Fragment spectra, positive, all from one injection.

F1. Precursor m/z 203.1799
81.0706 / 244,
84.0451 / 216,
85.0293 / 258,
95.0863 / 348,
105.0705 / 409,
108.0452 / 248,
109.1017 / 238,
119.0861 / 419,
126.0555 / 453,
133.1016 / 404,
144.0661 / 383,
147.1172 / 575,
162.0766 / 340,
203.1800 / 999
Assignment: Ion formula C15H23+; adduct and structure open. Eluted at 14.5 min.

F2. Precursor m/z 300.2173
60.0453 / 358 "C2H6NO+",
69.0707 / 199 "C5H9+",
81.0706 / 354 "C6H9+",
89.0605 / 468,
95.0862 / 396 "C7H11+",
106.0505 / 999 "C3H8NO3+",
133.0862 / 228,
241.0869 / 267,
242.0574 / 205,
242.1546 / 250,
257.0818 / 641,
265.1806 / 223 "C16H25O3+ loss of H2O + NH3",
283.1707 / 391,
300.2173 / 213 "precursor"
Assignment: Tentatively the lipid FA 13:1 amide of serine (C16H29NO4, [M+H]+). Eluted at 14.5 min.

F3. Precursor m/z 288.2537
57.0708 / 362 "C4H9+",
67.0549 / 110 "C5H7+",
81.0707 / 151 "C6H9+",
90.9772 / 91,
95.0864 / 149 "C7H11+",
105.0702 / 95 "C8H9+",
107.0861 / 95 "C8H11+",
109.1018 / 148 "C8H13+",
119.0861 / 143 "C9H11+",
127.1124 / 150 "C8H15O+",
183.1750 / 747 "C12H23O+",
184.1783 / 99,
271.1698 / 169,
288.2542 / 999 "precursor"
Assignment: Best ion formula, uncertain: C16H34NO3+. Eluted at 14.7 min.

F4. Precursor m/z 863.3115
205.0477 / 725 "C9H10NaO4+",
206.0513 / 66,
218.0560 / 54,
232.0723 / 54,
411.1447 / 13,
415.1395 / 69 "C20H24NaO8+",
425.1617 / 72 "C24H25O7+",
426.1660 / 11,
429.1526 / 102,
430.1566 / 18,
440.1441 / 20,
453.1545 / 13,
719.1257 / 18,
863.3116 / 999 "precursor"
Assignment: C43H52NaO17+; most likely C43H52O17 as [M+Na]+. No structure assigned. This ion alone may not settle the call. Eluted at 14.8 min.

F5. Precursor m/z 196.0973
81.0705 / 244 "C6H9+",
95.0860 / 241 "C7H11+",
107.0859 / 235 "C8H11+ loss of C2H3NO3",
109.0652 / 257 "C7H9O+ loss of C3H5NO2",
109.1014 / 237 "C8H13+ loss of C2HNO3",
131.9747 / 312,
133.0762 / 237,
137.0599 / 299 "C8H9O2+ loss of C2H5NO",
137.0712 / 414,
151.0870 / 302,
178.0864 / 417 "C10H12NO2+ loss of H2O",
179.0820 / 358,
179.1185 / 306,
196.0976 / 999 "precursor"
Assignment: Best ion formula, uncertain: C10H14NO3+. This ion alone may not settle the call. Eluted at 14.8 min.

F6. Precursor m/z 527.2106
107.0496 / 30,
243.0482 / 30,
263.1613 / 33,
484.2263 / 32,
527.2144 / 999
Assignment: Ion formula C23H36NaO12+; adduct and structure open. This ion alone may not settle the call. Eluted at 14.8 min.

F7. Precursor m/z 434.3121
67.0551 / 254 "C5H7+",
95.0863 / 254 "C7H11+",
104.0710 / 329 "C4H10NO2+",
121.0653 / 235 "C8H9O+",
123.0559 / 292,
167.0709 / 533 "C9H11O3+",
181.0508 / 999 "C9H9O4+",
191.0707 / 279 "C11H11O3+",
209.0813 / 926 "C11H13O4+",
233.0822 / 337,
265.0872 / 642,
333.2044 / 295,
351.2173 / 249,
371.2443 / 691 "C20H35O6+ loss of C2H9NO"
Assignment: Best ion formula, uncertain: C22H44NO7+. Eluted at 14.9 min.

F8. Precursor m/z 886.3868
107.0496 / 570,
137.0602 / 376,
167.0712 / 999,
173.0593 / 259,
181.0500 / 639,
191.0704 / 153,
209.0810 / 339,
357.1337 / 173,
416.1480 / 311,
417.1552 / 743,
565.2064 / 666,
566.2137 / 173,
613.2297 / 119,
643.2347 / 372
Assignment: Low-mass fragments fit 167.0712 C9H11O3+, 107.0496 C7H7O+. Eluted at 14.9 min.

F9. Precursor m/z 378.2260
60.0453 / 449 "C2H6NO+",
81.0705 / 214 "C6H9+",
91.0547 / 292 "C7H7+",
93.0705 / 173 "C7H9+",
106.0506 / 403 "C3H8NO3+",
107.0860 / 158 "C8H11+",
119.0859 / 166 "C9H11+",
137.0598 / 179 "C8H9O2+",
194.1182 / 286 "C11H16NO2+",
212.1290 / 157 "C11H18NO3+",
258.1346 / 234 "C12H20NO5+",
273.1851 / 324,
360.2173 / 194 "C19H31NNaO4+ loss of H2O",
378.2268 / 999 "precursor"
Assignment: Best ion formula, uncertain: C19H33NNaO5+. This ion alone may not settle the call. Eluted at 14.9 min.

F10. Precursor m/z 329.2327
67.0552 / 289 "C5H7+",
69.0706 / 216 "C5H9+",
79.0548 / 229 "C6H7+",
81.0707 / 330 "C6H9+",
93.0707 / 346 "C7H9+",
95.0863 / 602 "C7H11+",
98.9849 / 999,
121.1015 / 217 "C9H13+",
125.0968 / 242 "C8H13O+",
130.1231 / 893,
275.2014 / 481 "C18H27O2+ loss of 3 H2O",
293.2117 / 525,
295.2280 / 233,
311.2237 / 296 "C18H31O4+ loss of H2O"
Assignment: Ion formula C18H33O5+; adduct and structure open. Eluted at 15.0 min.

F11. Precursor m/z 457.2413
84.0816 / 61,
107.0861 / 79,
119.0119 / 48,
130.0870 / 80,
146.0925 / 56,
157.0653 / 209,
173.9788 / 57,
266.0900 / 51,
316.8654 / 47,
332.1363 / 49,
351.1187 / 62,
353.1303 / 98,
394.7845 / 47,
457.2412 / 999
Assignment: Low-mass fragments fit 157.0653 C11H9O+, 130.0870 C6H12NO2+, 107.0861 C8H11+, 84.0816 C5H10N+. Often a marker: 84.0816 (lysine or pipecolate immonium); isomers are possible. Eluted at 15.2 min.

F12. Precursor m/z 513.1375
185.0425 / 7 "C6H10NaO5+",
227.0536 / 33 "C8H12NaO6+",
265.0842 / 49 "C15H14NaO3+",
266.0875 / 7,
271.0434 / 45 "C9H12NaO8+",
272.0479 / 5,
351.2161 / 16,
427.1378 / 23 "C21H24NaO8+ loss of C3H2O3",
428.1417 / 12,
469.1477 / 88,
470.1562 / 27,
513.1389 / 999 "precursor"
Assignment: C24H26NaO11+; most likely C24H26O11 as [M+Na]+. No structure assigned. Eluted at 15.2 min.

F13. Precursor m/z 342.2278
67.0550 / 253 "C5H7+",
74.0608 / 573 "C3H8NO+",
79.0553 / 346 "C6H7+",
81.0705 / 433 "C6H9+",
93.0706 / 443 "C7H9+",
95.0861 / 411 "C7H11+",
102.0556 / 413 "C4H8NO2+",
107.0861 / 367 "C8H11+",
120.0660 / 999 "C4H10NO3+",
121.1017 / 381 "C9H13+",
137.0601 / 273 "C8H9O2+",
187.1486 / 309 "C14H19+",
324.2172 / 489,
342.2285 / 443 "precursor"
Assignment: C18H32NO5+; most likely C18H31NO5 as [M+H]+. No structure assigned. Class: Carboxylic acids and derivatives. Eluted at 15.3 min.

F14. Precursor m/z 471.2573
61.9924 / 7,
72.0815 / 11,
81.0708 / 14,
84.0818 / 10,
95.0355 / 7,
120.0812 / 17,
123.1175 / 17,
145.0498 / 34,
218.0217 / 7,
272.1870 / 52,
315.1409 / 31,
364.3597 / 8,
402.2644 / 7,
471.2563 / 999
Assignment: Low-mass fragments fit 123.1175 C9H15+, 120.0812 C8H10N+, 95.0355 C3H3N4+, 81.0708 C6H9+, 72.0815 C4H10N+. Often a marker: 120.0812 (phenylalanine immonium); isomers are possible. Eluted at 15.3 min.

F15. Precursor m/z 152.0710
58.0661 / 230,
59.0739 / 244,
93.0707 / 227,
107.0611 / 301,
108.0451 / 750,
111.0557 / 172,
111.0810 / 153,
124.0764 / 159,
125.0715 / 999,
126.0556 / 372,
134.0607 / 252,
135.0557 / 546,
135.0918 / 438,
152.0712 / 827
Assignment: Ion formula C8H10NO2+; adduct and structure open. Eluted at 15.3 min.

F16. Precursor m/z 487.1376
57.0344 / 41 "C3H5O+",
73.0292 / 215 "C3H5O2+",
91.0328 / 39,
117.0552 / 187 "C5H9O3+",
328.9277 / 54,
332.1229 / 52,
487.1367 / 999 "precursor"
Assignment: C23H28KO9+; most likely C23H28O9 as [M+K]+. No structure assigned. This ion alone may not settle the call. Eluted at 15.3 min.

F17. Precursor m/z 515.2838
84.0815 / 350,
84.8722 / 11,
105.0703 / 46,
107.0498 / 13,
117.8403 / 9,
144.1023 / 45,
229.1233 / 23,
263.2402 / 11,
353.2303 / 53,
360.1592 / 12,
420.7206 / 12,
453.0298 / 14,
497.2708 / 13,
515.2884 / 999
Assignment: Low-mass fragments fit 144.1023 C7H14NO2+, 105.0703 C8H9+, 84.0815 C5H10N+. Often a marker: 84.0815 (lysine or pipecolate immonium); isomers are possible. Eluted at 15.4 min.

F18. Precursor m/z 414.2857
56.0504 / 238 "C3H6N+",
67.0549 / 163 "C5H7+",
74.0609 / 753 "C3H8NO+",
81.0705 / 162 "C6H9+",
102.0557 / 567 "C4H8NO2+",
120.0661 / 999 "C4H10NO3+",
190.0606 / 181,
277.2172 / 162 "C18H29O2+",
295.2269 / 170,
312.0698 / 508,
378.2659 / 241 "C22H36NO4+ loss of 2 H2O",
396.2751 / 711,
397.2796 / 349,
414.2863 / 214 "precursor"
Assignment: C22H40NO6+; most likely C22H39NO6 as [M+H]+. No structure assigned. Eluted at 15.4 min.

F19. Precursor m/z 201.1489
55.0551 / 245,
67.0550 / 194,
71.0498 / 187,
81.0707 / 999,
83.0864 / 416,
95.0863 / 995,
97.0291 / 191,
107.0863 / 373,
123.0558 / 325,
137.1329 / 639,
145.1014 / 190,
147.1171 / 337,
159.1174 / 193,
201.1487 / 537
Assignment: Mass differences fit 3 H2O to 147.1171, CH2O2 + H2O to 137.1329. Low-mass fragments fit 137.1329 C10H17+, 95.0863 C7H11+, 83.0864 C6H11+, 81.0707 C6H9+, 71.0498 C4H7O+, 67.0550 C5H7+. Eluted at 15.4 min.

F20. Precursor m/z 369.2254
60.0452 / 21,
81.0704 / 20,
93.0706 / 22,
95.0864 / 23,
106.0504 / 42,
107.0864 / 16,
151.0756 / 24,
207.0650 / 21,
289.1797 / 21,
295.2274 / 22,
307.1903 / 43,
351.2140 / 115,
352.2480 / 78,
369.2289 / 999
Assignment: Low-mass fragments fit 107.0864 C8H11+, 106.0504 C3H8NO3+, 95.0864 C7H11+, 93.0706 C7H9+, 81.0704 C6H9+. Eluted at 15.8 min.

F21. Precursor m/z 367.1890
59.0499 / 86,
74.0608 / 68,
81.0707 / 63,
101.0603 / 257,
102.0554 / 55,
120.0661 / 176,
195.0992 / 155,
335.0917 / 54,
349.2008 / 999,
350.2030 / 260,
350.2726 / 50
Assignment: Ion formula C18H32KO5+; adduct and structure open. This ion alone may not settle the call. Eluted at 15.8 min.

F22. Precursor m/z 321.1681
55.0550 / 66 "C4H7+",
69.0708 / 68 "C5H9+",
79.0549 / 68 "C6H7+",
81.0706 / 160 "C6H9+",
105.0701 / 88 "C8H9+",
107.0857 / 74 "C8H11+",
109.1016 / 197 "C8H13+",
119.0860 / 168 "C9H11+",
121.1015 / 63 "C9H13+",
135.1175 / 67 "C10H15+",
145.1010 / 80 "C11H13+",
281.1739 / 306,
304.1920 / 179,
321.1677 / 999 "precursor"
Assignment: Best ion formula, uncertain: C16H26NaO5+. Eluted at 15.8 min.

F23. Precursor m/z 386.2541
74.0606 / 43,
81.0706 / 41 "C6H9+",
95.0495 / 30,
95.0861 / 31,
102.0919 / 43,
107.0495 / 78 "C7H7O+",
107.0862 / 34,
137.0601 / 999 "C8H9O2+",
151.0394 / 85 "C8H7O3+",
167.0704 / 142 "C9H11O3+",
181.0498 / 413 "C9H9O4+",
191.0709 / 71 "C11H11O3+",
239.0708 / 72,
386.2551 / 43 "precursor"
Assignment: Best ion formula, uncertain: C20H36NO6+. Eluted at 15.9 min.

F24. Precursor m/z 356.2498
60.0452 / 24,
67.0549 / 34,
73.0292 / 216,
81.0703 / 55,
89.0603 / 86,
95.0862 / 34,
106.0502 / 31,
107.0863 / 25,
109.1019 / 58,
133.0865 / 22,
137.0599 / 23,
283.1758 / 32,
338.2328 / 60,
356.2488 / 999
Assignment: Low-mass fragments fit 133.0865 C6H13O3+, 109.1019 C8H13+, 107.0863 C8H11+, 106.0502 C3H8NO3+, 95.0862 C7H11+, 89.0603 C4H9O2+, 81.0703 C6H9+, 73.0292 C3H5O2+, 67.0549 C5H7+. Often a marker: 89.0603 (polyethylene glycol unit); isomers are possible. Eluted at 16.0 min.

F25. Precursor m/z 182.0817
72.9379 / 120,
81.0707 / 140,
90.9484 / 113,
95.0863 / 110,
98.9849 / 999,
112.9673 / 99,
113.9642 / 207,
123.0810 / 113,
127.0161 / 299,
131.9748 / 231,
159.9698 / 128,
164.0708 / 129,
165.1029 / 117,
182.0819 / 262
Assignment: Best ion formula, uncertain: C9H12NO3+. The call may need more than this one scan. Much of the strong signal is not assigned to this ion. Eluted at 16.2 min.

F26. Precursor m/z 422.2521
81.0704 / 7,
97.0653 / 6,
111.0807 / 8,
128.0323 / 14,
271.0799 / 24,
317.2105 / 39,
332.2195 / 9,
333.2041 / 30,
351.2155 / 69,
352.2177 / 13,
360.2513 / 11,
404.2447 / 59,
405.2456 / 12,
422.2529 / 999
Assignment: C21H37NNaO6+; most likely C21H37NO6 as [M+Na]+. No structure assigned. Eluted at 16.2 min.

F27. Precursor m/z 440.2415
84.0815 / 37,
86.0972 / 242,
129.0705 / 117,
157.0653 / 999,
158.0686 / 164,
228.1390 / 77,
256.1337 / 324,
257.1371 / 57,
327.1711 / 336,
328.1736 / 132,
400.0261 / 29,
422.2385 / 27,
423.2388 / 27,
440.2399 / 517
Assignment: Low-mass fragments fit 157.0653 C11H9O+, 129.0705 C10H9+, 86.0972 C5H12N+. Often a marker: 86.0972 (leucine or isoleucine immonium); isomers are possible. Eluted at 16.4 min.

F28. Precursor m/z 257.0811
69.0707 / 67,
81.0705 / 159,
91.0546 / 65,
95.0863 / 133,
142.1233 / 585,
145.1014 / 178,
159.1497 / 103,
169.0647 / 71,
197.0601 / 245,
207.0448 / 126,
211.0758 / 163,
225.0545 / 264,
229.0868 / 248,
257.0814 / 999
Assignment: Best ion formula, uncertain: C15H13O4+. Eluted at 16.5 min.

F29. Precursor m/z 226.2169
57.0708 / 57 "C4H9+",
69.0708 / 72 "C5H9+",
83.0863 / 81 "C6H11+",
86.0608 / 135 "C4H8NO+",
90.9774 / 61,
95.0863 / 45 "C7H11+",
96.0817 / 54 "C6H10N+",
97.1021 / 48 "C7H13+",
100.0764 / 313 "C5H10NO+",
100.1128 / 470 "C6H14N+",
114.0921 / 47 "C6H12NO+",
114.9621 / 47,
209.1666 / 103,
226.2172 / 999 "precursor"
Assignment: C14H28NO+; most likely C14H27NO as [M+H]+. No structure assigned. Eluted at 16.5 min.

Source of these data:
Sample origin: Cyrtopodium glutiniferum
MS platform: Q Exactive Plus
Preparation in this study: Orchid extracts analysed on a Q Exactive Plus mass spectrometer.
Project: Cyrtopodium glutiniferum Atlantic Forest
